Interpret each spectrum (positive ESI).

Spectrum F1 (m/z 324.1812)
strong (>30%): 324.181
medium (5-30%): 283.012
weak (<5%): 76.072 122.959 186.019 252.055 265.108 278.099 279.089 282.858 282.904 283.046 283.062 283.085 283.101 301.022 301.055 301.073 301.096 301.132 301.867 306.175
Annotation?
Ion formula C17H26NO5+; adduct and structure open. This scan alone may not settle the call. Energy setting: 10.

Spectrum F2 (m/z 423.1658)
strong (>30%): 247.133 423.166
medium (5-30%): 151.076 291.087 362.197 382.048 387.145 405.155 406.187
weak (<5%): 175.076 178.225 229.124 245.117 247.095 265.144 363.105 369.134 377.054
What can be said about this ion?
Ion formula probably C21H27O9+. (p = 0.81). Energy setting: 10.
Assigned peaks: 151.076 C9H11O2+ | 175.076 C11H11O2+ | 245.117 C15H17O3+ | 247.133 C15H19O3+ | 265.144 C15H21O4+ | 291.087 C15H15O6+ | 369.134 C21H21O6+ | 387.145 C21H23O7+ | 405.155 C21H25O8+ | 423.166 C21H27O9+ (precursor)

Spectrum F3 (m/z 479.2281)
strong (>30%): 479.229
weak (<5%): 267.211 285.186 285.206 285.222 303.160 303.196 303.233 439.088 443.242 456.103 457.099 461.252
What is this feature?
Ion formula probably C28H32NO6+. What was isolated is the M+1 isotope of that ion. Energy setting: 10.

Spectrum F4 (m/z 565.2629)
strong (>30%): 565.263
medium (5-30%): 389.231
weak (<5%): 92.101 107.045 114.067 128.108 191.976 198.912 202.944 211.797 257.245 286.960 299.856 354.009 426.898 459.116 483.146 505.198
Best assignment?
Ion C27H42NaO11+, likely [M+Na]+ of C27H42O11; structure open. This scan alone may not settle the call. (p = 0.88). Energy setting: 10.
Possible structures for C27H42O11 [M+Na]+ (probability): Cortolone-3-glucuronide, CC12CC(OC3OC(C(=O)O)C(O)C(O)C3O)CCC1CCC1C2C(=O)CC2(C)C1CCC2(O)C(O)CO: 0.23 | CC12CCC(O)CC1CCC1C2C(O)CC2(C)C1CCC2(O)C(=O)COC1OC(C(=O)O)C(O)C(O)C1O: 0.14 | CC12CCC(OC3OC(C(=O)O)C(O)C(O)C3O)CC1CCC1C2C(=O)CC2(C)C1CCC2(O)C(O)CO: 0.04 | other: 0.59
Assigned peaks: 202.944 C3NaO9+ | 389.231 C21H34NaO5+ | 565.263 C27H42NaO11+ (precursor)

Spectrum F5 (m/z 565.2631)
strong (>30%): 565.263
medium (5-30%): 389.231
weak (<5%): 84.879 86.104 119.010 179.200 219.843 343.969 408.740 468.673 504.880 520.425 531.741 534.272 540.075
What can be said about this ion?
Ion formula probably C27H42NaO11+. (p = 0.68). Energy setting: 10.
Assigned peaks: 119.010 C5H4NaO2+ | 389.231 C21H34NaO5+ | 565.263 C27H42NaO11+ (precursor)

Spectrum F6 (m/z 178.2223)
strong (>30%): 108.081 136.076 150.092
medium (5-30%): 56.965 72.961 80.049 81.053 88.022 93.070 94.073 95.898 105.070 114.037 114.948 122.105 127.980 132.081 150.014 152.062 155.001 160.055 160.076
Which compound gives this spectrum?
Unknown. Energy setting: 30.

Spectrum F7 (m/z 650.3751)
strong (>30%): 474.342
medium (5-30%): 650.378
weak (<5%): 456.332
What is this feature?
Ranked ion formulas (unconfirmed): C31H56NO13+ (score 0.68, explains 56%). If right, neutral C31H52O13, [M+NH4]+. If C31H56NO13+: fragment formulas: 474.342 C25H48NO7+, 456.332 C25H46NO6+. Precursor loses C6H8O6 to 474.342. Energy setting: 25.

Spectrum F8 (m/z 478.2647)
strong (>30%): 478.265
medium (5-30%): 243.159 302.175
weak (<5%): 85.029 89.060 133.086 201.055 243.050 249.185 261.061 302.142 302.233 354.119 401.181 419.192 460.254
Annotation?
Ion formula probably C22H40NO10+. This scan alone may not settle the call. (p = 0.75). Energy setting: 20.
Assigned peaks: 85.029 C4H5O2+ | 89.060 C4H9O2+ | 133.086 C6H13O3+ | 201.055 C12H9O3+ | 243.050 C10H11O7+ | 243.159 C13H23O4+ | 249.185 C16H25O2+ | 261.061 C10H13O8+ | 302.233 C16H32NO4+ | 401.181 C19H29O9+ | 419.192 C19H31O10+ | 460.254 C22H38NO9+ | 478.265 C22H40NO10+ (precursor)

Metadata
Species named by the depositors: Homo sapiens
Data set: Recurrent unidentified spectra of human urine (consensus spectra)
